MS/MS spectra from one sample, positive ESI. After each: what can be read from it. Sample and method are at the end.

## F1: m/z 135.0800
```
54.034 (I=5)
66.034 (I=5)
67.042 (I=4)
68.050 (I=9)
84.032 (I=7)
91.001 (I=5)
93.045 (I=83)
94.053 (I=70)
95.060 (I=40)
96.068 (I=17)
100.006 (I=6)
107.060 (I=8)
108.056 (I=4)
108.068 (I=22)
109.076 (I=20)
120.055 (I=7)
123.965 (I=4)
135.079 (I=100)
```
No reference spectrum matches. No formula scored well. Losses from the precursor: HCN to 108.068. Small ions: 120.055 C6H6N3+, 107.060 C6H7N2+, 95.060 C5H7N2+, 93.045 C5H5N2+, 68.050 C4H6N+, 66.034 C4H4N+. Observed at 7.6 min.

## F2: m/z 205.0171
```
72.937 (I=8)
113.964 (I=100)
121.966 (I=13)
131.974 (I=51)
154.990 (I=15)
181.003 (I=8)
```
Reads as inorganic or metal-containing ion. Observed at 7.7 min.

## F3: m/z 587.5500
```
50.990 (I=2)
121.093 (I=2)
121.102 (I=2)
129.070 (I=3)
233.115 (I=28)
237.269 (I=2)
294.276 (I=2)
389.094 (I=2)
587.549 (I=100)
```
The ion is C36H72N2NaO2+. Another ion of the same compound would help confirm this. Observed at 7.6 min.

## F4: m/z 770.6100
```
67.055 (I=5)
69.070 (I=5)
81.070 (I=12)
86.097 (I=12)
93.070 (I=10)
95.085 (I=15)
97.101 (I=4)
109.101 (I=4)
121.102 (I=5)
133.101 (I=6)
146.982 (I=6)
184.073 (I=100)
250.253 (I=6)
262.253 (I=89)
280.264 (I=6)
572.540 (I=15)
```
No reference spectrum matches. No formula scored well. Small ions: 95.085 C7H11+, 93.070 C7H9+, 86.097 C5H12N+, 81.070 C6H9+. Observed at 7.5 min.

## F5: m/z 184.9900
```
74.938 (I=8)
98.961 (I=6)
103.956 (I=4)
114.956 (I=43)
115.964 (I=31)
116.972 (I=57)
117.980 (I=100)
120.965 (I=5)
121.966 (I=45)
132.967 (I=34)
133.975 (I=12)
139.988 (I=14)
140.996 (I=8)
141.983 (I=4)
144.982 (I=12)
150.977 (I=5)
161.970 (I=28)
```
Reads as inorganic or metal-containing ion. Observed at 7.7 min.

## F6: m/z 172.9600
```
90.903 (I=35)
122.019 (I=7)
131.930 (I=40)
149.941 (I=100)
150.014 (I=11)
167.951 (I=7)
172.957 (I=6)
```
Reads as inorganic or metal-containing ion. Observed at 7.7 min.

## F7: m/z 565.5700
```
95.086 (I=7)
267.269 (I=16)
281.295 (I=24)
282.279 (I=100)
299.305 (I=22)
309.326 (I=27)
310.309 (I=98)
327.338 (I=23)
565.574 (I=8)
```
[M+H]+ of C36H72N2O2; probably N-[2-(hexadecanoylamino)ethyl]octadecanamide, CCCCCCCCCCCCCCCCCC(=O)NCCNC(=O)CCCCCCCCCCCCCCC or a near isomer. Likely class: Fatty Acyls. Observed at 7.6 min.
Possible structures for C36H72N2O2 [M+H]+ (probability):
  N-[2-(hexadecanoylamino)ethyl]octadecanamide, CCCCCCCCCCCCCCCCCC(=O)NCCNC(=O)CCCCCCCCCCCCCCC, p=73%
  not listed, p=27%
Fragment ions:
  95.086 C7H11+
  267.269 C18H35O+
  281.295 C18H37N2+
  282.279 C18H36NO+
  299.305 C18H39N2O+
  309.326 C20H41N2+
  310.309 C20H40NO+
  327.338 C20H43N2O+

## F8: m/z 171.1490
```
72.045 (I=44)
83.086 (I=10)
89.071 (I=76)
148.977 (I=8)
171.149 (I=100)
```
C9H19N2O+; most likely C9H18N2O as [M+H]+. No structure assigned. Observed at 7.6 min.
Possible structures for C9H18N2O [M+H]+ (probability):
  3-Cyclohexyl-1,1-dimethylurea, CN(C)C(=O)NC1CCCCC1, p=28%
  not listed, p=72%
Fragment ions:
  72.045 C3H6NO+ (C6H13N lost)
  83.086 C6H11+ (C3H8N2O lost)
  89.071 C3H9N2O+ (C6H10 lost)
  171.149 C9H19N2O+ precursor

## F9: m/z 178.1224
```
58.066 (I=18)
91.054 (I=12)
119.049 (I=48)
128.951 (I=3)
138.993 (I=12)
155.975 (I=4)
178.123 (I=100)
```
C11H16NO+; most likely C11H16NO as [M]+. No structure assigned. This scan alone may not settle the call. Observed at 7.7 min.
Possible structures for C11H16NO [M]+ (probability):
  (2-formylphenyl)methyl-trimethylazanium, C[N+](C)(C)Cc1ccccc1C=O, p=31%
  trimethyl(phenacyl)azanium, C[N+](C)(C)CC(=O)c1ccccc1, p=12%
  (3-formylphenyl)methyl-trimethylazanium, C[N+](C)(C)Cc1cccc(C=O)c1, p=11%
  (4-formylphenyl)methyl-trimethylazanium, C[N+](C)(C)Cc1ccc(C=O)cc1, p=9%
  not listed, p=37%
Fragment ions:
  58.066 C3H8N+
  91.054 C7H7+ (C4H9NO lost)
  119.049 C8H7O+ (C3H9N lost)
  178.123 C11H16NO+ precursor

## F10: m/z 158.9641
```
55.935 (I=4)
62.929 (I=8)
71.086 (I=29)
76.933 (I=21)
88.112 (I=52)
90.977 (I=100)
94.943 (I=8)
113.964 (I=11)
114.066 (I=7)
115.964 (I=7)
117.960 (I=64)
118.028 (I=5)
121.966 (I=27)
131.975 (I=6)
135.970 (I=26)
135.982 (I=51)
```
Reads as inorganic or metal-containing ion. Observed at 7.7 min.

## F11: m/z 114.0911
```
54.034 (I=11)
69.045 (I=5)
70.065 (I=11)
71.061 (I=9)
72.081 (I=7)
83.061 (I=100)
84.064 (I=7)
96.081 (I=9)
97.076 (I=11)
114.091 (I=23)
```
C6H12NO+; most likely C6H11NO as [M+H]+. No structure assigned. Much of the strong signal is not assigned to this ion. Observed at 7.6 min.

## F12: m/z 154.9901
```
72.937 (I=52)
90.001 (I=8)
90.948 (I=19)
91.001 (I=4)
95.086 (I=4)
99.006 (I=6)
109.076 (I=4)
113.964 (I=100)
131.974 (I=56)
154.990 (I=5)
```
Reads as inorganic or metal-containing ion. Observed at 7.7 min.

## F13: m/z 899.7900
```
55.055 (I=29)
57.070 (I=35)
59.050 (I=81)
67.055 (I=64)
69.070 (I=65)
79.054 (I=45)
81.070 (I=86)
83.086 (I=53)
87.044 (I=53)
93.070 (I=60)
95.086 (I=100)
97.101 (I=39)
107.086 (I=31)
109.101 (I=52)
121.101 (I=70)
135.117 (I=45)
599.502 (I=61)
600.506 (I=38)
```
Ion formula probably C57H104NO6+. Observed at 7.5 min.

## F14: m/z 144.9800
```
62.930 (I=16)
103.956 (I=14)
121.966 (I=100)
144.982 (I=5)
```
Reads as inorganic or metal-containing ion. This scan alone may not settle the call. Observed at 7.7 min.

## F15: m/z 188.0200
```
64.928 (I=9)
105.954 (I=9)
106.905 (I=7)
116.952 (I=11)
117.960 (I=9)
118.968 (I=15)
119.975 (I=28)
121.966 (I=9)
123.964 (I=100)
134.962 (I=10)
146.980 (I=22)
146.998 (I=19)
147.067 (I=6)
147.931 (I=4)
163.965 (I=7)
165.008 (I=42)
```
Reads as inorganic or metal-containing ion. Observed at 7.6 min.

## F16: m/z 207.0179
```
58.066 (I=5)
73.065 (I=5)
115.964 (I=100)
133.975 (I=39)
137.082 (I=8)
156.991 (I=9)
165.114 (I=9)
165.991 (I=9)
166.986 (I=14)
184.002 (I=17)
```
Reads as inorganic or metal-containing ion. This scan alone may not settle the call. Observed at 7.7 min.

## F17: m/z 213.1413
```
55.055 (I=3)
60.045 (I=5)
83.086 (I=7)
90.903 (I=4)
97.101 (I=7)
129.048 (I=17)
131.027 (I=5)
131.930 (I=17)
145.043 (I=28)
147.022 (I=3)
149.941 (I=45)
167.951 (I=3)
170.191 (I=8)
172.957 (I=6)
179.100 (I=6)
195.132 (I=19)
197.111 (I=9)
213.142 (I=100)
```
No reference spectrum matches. No formula scored well. Losses from the precursor: H2O to 195.132. Small ions: 97.101 C7H13+, 83.086 C6H11+, 55.055 C4H7+. Observed at 7.7 min.

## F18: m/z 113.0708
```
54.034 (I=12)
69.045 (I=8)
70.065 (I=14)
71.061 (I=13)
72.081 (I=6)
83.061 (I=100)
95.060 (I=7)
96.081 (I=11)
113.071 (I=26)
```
C5H9N2O+; most likely C5H8N2O as [M+H]+. No structure assigned. Observed at 7.6 min.
Fragment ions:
  54.034 C3H4N+ (C2H5NO lost)
  69.045 C3H5N2+ (C2H4O lost)
  70.065 C4H8N+ (HNCO lost)
  71.061 C3H7N2+ (C2H2O lost)
  83.061 C4H7N2+ (CH2O lost)
  95.060 C5H7N2+ (H2O lost)
  113.071 C5H9N2O+ precursor

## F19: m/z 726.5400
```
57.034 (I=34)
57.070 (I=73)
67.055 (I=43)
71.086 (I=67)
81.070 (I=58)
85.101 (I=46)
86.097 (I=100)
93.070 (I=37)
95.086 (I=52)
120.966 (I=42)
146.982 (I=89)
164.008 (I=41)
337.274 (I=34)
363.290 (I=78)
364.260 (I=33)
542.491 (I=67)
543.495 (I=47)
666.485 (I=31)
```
Likely the lipid PE O-36:4 (C41H76NO7P, [M+H]+). This scan alone may not settle the call. Observed at 7.7 min.
Fragment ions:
  57.034 C3H5O+
  57.070 C4H9+
  67.055 C5H7+
  71.086 C5H11+
  81.070 C6H9+
  85.101 C6H13+
  86.097 C5H12N+
  93.070 C7H9+
  95.086 C7H11+
  337.274 C21H37O3+
  363.290 C23H39O3+
  364.260 C18H39NO4P+
  543.495 C40H63+
  666.485 C38H69NO6P+ (C3H8O lost)

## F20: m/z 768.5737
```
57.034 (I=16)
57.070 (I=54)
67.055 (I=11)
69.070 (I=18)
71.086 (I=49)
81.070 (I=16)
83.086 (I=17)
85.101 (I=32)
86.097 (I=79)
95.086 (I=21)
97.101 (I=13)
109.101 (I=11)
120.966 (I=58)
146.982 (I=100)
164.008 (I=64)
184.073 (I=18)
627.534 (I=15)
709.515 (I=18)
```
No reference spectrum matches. No formula scored well. Small ions: 109.101 C8H13+, 97.101 C7H13+, 95.086 C7H11+, 86.097 C5H12N+, 85.101 C6H13+, 83.086 C6H11+, 81.070 C6H9+, 71.086 C5H11+, 69.070 C5H9+, 67.055 C5H7+, 57.070 C4H9+, 57.034 C3H5O+. Observed at 7.7 min.

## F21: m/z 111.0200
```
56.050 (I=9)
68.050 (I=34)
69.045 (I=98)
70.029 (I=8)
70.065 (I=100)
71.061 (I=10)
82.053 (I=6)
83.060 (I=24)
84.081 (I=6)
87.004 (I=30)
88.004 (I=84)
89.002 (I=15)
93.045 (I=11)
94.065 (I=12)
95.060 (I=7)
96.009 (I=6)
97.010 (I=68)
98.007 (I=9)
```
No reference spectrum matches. No formula scored well. Observed at 7.5 min.

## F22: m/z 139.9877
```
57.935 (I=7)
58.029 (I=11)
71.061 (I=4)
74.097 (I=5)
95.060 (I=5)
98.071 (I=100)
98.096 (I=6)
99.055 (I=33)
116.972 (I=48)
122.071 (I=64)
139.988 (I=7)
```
Reads as inorganic or metal-containing ion. This scan alone may not settle the call. Observed at 7.5 min.

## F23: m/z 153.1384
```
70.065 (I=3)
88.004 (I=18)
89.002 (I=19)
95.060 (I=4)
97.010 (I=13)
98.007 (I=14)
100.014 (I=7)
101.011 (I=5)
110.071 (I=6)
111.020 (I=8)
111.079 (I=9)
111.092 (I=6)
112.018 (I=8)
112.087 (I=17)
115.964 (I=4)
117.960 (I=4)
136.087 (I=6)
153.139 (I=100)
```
The ion is C9H17N2+. This scan alone may not settle the call. Observed at 7.6 min.

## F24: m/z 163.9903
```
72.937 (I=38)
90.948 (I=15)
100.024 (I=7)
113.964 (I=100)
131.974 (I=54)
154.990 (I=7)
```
Reads as inorganic or metal-containing ion. Observed at 7.7 min.

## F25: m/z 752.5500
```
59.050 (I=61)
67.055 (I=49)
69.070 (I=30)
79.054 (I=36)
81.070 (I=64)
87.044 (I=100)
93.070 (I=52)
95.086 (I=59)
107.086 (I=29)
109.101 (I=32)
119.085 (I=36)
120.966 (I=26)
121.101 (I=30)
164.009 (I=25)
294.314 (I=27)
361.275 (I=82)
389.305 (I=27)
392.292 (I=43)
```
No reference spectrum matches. No formula scored well. Small ions: 119.085 C9H11+, 109.101 C8H13+, 107.086 C8H11+, 95.086 C7H11+, 93.070 C7H9+, 87.044 C4H7O2+, 81.070 C6H9+, 79.054 C6H7+, 69.070 C5H9+, 67.055 C5H7+, 59.050 C3H7O+. Observed at 7.6 min.

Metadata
Sample origin: Homo sapiens
Instrument: Q Exactive
Clinical group: healthy
Method: C18 positive ESI, Q Exactive
Extract: ethanol-water (9:1)
Material: arm skin
Title: Amerindians UrbanizationGradient
